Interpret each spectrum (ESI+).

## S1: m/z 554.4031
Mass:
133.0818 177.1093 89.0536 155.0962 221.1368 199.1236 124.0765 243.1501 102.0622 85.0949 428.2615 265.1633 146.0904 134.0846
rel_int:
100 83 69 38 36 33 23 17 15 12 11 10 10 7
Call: Low-mass fragments fit 146.0904 C5H12N3O2+, 124.0765 C7H10NO+. Retention time: 5.9 min.

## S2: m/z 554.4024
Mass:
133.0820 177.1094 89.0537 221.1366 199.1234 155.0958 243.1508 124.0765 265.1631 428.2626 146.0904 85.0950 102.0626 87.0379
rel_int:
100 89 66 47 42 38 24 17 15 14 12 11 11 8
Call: Low-mass fragments fit 146.0904 C5H12N3O2+, 124.0765 C7H10NO+. Retention time: 5.9 min.

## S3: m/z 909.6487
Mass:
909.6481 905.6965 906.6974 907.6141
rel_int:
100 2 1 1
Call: Ion formula probably C46H94NaO15+. This ion alone may not settle the call. Retention time: 5.9 min.

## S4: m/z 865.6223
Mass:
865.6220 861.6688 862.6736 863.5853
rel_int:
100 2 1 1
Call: Ion formula probably C44H90NaO14+. This ion alone may not settle the call. Retention time: 6.0 min.

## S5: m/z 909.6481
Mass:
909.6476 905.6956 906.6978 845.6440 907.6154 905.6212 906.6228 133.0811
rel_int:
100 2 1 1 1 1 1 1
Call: Ion formula probably C46H94NaO15+. This ion alone may not settle the call. Retention time: 6.0 min.

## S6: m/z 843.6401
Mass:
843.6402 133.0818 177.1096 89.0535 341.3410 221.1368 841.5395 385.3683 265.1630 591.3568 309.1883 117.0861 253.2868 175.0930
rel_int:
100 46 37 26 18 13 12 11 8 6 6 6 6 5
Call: Ion formula probably C44H91O14+. Retention time: 6.0 min.
Peak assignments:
  843.6402 = C44H91O14+ (precursor)
  591.3568 = C26H55O14+
  385.3683 = C24H49O3+
  341.3410 = C22H45O2+
  309.1883 = C14H29O7+
  265.1630 = C12H25O6+
  253.2868 = C18H37+
  221.1368 = C10H21O5+
  177.1096 = C8H17O4+

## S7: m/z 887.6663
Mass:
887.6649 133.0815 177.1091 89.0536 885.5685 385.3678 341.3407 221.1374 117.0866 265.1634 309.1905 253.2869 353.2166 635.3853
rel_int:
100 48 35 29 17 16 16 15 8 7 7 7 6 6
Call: Ion formula probably C46H95O15+. Retention time: 6.0 min.

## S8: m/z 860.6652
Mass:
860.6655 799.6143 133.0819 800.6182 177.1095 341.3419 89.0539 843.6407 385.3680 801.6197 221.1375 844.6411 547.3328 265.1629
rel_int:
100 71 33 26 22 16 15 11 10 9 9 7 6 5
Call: [M+NH4]+ of C44H90O14; a weak lead is CCCCCCCCCCCCCCCCCCOCCOCCOCCOCCOCCOCCOCCOCCOCCOCCOCCOCCOCCO or something close to it. Retention time: 6.0 min.
Peak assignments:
  860.6655 = C44H94NO14+ (precursor)
  843.6407 = C44H91O14+ loss of NH3
  799.6143 = C42H87O13+ loss of C2H7NO
  547.3328 = C24H51O13+
  385.3680 = C24H49O3+
  341.3419 = C22H45O2+
  265.1629 = C12H25O6+
  221.1375 = C10H21O5+
  177.1095 = C8H17O4+
Possible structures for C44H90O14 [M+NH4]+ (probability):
  59% CCCCCCCCCCCCCCCCCCOCCOCCOCCOCCOCCOCCOCCOCCOCCOCCOCCOCCOCCO
  41% none of these

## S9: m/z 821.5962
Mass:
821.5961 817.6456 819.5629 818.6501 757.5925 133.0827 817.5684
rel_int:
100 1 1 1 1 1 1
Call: Ion formula probably C42H86NaO13+. This ion alone may not settle the call. Retention time: 6.0 min.

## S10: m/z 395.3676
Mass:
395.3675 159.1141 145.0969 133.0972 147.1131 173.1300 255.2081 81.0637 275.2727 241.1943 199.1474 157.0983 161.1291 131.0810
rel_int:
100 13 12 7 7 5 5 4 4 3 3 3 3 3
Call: Ion formula probably C29H47+. This scan alone may not settle the call. Retention time: 6.0 min.

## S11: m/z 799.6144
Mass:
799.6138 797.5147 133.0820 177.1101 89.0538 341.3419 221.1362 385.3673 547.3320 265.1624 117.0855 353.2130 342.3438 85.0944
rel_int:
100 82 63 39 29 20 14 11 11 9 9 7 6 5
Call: Ion formula probably C42H87O13+. Retention time: 6.0 min.

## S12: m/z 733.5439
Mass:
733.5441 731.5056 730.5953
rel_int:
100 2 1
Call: Ion formula probably C38H78NaO11+. This ion alone may not settle the call. Retention time: 6.0 min.

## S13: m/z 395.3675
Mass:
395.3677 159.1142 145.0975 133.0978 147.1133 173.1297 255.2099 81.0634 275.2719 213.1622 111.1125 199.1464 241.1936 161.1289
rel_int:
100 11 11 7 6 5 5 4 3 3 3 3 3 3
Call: Ion formula probably C29H47+. This scan alone may not settle the call. Retention time: 6.0 min.

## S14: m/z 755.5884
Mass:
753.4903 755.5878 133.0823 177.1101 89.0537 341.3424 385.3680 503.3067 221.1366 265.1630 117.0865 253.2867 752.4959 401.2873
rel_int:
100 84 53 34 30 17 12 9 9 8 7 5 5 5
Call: Ion formula probably C40H83O12+. This ion alone may not settle the call. Some main peaks are unassigned, so the spectrum may be mixed. Retention time: 6.0 min.

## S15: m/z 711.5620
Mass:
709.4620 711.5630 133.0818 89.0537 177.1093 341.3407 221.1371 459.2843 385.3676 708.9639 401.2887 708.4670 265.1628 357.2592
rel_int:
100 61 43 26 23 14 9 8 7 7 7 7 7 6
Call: Likely formula C38H78O11 ([M+H]+, ion C38H79O11+). Some main peaks are unassigned, so the spectrum may be mixed. Retention time: 6.0 min.

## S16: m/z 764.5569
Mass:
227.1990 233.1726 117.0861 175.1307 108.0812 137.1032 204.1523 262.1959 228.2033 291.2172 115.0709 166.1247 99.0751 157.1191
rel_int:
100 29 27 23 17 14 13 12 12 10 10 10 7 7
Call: Tentatively the lipid HexCer 36:2;O3 (C42H79NO9, [M+Na]+). This ion alone may not settle the call. Retention time: 6.2 min.
Peak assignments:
  291.2172 = C15H31O5+
  233.1726 = C12H25O4+
  227.1990 = C14H27O2+
  175.1307 = C9H19O3+
  108.0812 = C7H10N+

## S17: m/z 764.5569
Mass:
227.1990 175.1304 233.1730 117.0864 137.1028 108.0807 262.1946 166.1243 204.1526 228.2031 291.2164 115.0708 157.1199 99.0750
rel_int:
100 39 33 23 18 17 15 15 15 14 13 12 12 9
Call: Tentatively the lipid HexCer 36:2;O3 (C42H79NO9, [M+Na]+). This ion alone may not settle the call. Retention time: 6.2 min.
Peak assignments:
  291.2164 = C15H31O5+
  233.1730 = C12H25O4+
  227.1990 = C14H27O2+
  175.1304 = C9H19O3+
  157.1199 = C9H17O2+
  108.0807 = C7H10N+

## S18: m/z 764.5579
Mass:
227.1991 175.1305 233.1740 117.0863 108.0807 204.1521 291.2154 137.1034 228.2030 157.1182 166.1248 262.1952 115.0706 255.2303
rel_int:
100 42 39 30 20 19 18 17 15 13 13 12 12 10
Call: Tentatively the lipid HexCer 36:2;O3 (C42H79NO9, [M+Na]+). This ion alone may not settle the call. Retention time: 6.2 min.
Peak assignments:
  291.2154 = C15H31O5+
  255.2303 = C16H31O2+
  233.1740 = C12H25O4+
  227.1991 = C14H27O2+
  175.1305 = C9H19O3+
  108.0807 = C7H10N+

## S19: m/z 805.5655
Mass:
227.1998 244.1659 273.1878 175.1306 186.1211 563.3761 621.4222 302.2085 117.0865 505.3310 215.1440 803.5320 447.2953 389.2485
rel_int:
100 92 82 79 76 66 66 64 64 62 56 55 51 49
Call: Tentatively the lipid PC 38:7 (C46H78NO8P, [M+H]+). The selected precursor is its M+1 isotope peak. Retention time: 6.2 min.

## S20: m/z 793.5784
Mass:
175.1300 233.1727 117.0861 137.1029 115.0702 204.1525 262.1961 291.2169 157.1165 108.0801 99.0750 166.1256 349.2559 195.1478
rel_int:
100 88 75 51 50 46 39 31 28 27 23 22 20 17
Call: Ion formula probably C44H83NaO8P+. This ion alone may not settle the call. Some main peaks are unassigned, so the spectrum may be mixed. Retention time: 6.3 min.

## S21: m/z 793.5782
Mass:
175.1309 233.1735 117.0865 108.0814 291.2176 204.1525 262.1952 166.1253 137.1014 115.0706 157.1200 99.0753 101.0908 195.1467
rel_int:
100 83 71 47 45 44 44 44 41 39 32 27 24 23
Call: Ion formula probably C44H83NaO8P+. This ion alone may not settle the call. Retention time: 6.3 min.

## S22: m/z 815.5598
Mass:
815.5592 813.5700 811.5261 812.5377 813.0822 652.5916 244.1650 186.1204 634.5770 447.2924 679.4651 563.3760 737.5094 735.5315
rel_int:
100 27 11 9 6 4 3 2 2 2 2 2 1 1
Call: Ion formula probably C46H81NaO8P+. This ion alone may not settle the call. Retention time: 6.3 min.

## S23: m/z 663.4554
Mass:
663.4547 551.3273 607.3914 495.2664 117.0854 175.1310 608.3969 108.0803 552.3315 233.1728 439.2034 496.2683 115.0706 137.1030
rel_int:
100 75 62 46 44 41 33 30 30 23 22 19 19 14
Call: [M+H]+ of C42H63O4P; a weak lead is Tris(2,4-di-tert-butylphenyl)phosphate, CC(C)(C)c1ccc(OP(=O)(Oc2ccc(C(C)(C)C)cc2C(C)(C)C)Oc2ccc(C(C)(C)C)cc2C(C)(C)C)c(C(C)(C)C)c1 or something close to it. This scan alone may not settle the call. Retention time: 6.3 min.
Peak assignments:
  663.4547 = C42H64O4P+ (precursor)
  607.3914 = C38H56O4P+ loss of C4H8
  551.3273 = C34H48O4P+
  495.2664 = C30H40O4P+
  439.2034 = C26H32O4P+
Possible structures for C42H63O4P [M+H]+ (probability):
  48% Tris(2,4-di-tert-butylphenyl)phosphate, CC(C)(C)c1ccc(OP(=O)(Oc2ccc(C(C)(C)C)cc2C(C)(C)C)Oc2ccc(C(C)(C)C)cc2C(C)(C)C)c(C(C)(C)C)c1
  4% tris(2,6-ditert-butylphenyl) phosphate, CC(C)(C)c1cccc(C(C)(C)C)c1OP(=O)(Oc1c(C(C)(C)C)cccc1C(C)(C)C)Oc1c(C(C)(C)C)cccc1C(C)(C)C
  48% none of these

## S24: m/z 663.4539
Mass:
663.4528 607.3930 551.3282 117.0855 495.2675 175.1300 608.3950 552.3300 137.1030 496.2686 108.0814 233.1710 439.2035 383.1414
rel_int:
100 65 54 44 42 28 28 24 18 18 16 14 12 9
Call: Tentatively Tris(2,4-di-tert-butylphenyl)phosphate, CC(C)(C)c1ccc(OP(=O)(Oc2ccc(C(C)(C)C)cc2C(C)(C)C)Oc2ccc(C(C)(C)C)cc2C(C)(C)C)c(C(C)(C)C)c1 (C42H63O4P, [M+H]+). Retention time: 6.3 min.
Peak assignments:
  663.4528 = C42H64O4P+ (precursor)
  607.3930 = C38H56O4P+ loss of C4H8
  551.3282 = C34H48O4P+
  495.2675 = C30H40O4P+
  439.2035 = C26H32O4P+
  383.1414 = C22H24O4P+
Possible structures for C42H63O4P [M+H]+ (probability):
  52% Tris(2,4-di-tert-butylphenyl)phosphate, CC(C)(C)c1ccc(OP(=O)(Oc2ccc(C(C)(C)C)cc2C(C)(C)C)Oc2ccc(C(C)(C)C)cc2C(C)(C)C)c(C(C)(C)C)c1
  5% tris(2,6-ditert-butylphenyl) phosphate, CC(C)(C)c1cccc(C(C)(C)C)c1OP(=O)(Oc1c(C(C)(C)C)cccc1C(C)(C)C)Oc1c(C(C)(C)C)cccc1C(C)(C)C
  43% none of these

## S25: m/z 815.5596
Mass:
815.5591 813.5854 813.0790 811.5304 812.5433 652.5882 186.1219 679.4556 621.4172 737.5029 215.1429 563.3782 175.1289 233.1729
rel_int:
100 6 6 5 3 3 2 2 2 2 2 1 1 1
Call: Ion formula probably C46H81NaO8P+. This ion alone may not settle the call. Retention time: 6.4 min.

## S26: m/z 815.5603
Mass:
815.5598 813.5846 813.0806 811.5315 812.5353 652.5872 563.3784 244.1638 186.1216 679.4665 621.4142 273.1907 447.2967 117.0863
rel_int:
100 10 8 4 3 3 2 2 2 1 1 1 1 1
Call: Ion formula probably C46H81NaO8P+. This ion alone may not settle the call. Retention time: 6.4 min.

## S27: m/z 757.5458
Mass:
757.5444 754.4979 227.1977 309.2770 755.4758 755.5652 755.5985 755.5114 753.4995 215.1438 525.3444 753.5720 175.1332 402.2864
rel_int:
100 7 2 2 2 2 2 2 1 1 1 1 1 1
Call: Ion formula probably C40H78NaO11+. This ion alone may not settle the call. Retention time: 6.4 min.

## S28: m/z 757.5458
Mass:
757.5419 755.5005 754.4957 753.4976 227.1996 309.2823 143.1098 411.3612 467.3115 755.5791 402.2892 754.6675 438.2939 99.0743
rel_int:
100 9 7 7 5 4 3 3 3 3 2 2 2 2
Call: Ion formula probably C40H78NaO11+. This ion alone may not settle the call. Retention time: 6.4 min.

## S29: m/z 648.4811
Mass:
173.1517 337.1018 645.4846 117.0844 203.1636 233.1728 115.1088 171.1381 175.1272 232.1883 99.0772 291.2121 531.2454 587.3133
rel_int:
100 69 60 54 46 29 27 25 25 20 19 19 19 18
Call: No confident match or formula. Retention time: 6.4 min.

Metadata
Sample origin: Homo sapiens
Instrument: maXis
Material: skin
Clinical group: healthy
Dataset: DrugMetabolism
